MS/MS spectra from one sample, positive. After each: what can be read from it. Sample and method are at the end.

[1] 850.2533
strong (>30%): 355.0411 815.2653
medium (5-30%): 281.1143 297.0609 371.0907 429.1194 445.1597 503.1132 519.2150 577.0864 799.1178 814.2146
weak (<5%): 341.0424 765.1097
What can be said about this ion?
Reads as siloxane background ion. A better scan would help confirm this. Estimated probability 0.93. Retention 15.9 min.

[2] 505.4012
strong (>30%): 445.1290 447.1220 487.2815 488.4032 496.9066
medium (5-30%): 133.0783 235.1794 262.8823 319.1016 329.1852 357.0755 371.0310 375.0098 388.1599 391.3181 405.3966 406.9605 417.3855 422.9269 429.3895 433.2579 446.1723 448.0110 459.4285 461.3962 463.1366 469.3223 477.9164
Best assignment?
Best ion formula, uncertain: C30H53N2O4+. A better scan would help confirm this. Retention 16.0 min.

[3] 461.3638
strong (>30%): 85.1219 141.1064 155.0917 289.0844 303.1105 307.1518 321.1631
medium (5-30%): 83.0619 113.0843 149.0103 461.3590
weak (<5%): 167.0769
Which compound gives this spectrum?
The ion is C29H49O4+. A better scan would help confirm this. Much of the strong signal is not assigned to this ion. Retention 16.0 min.

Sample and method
Mass spectrometer: LTQ Velos ETD
Run type: blank
Method: lipidomics LC-MS/MS positive mode
Project: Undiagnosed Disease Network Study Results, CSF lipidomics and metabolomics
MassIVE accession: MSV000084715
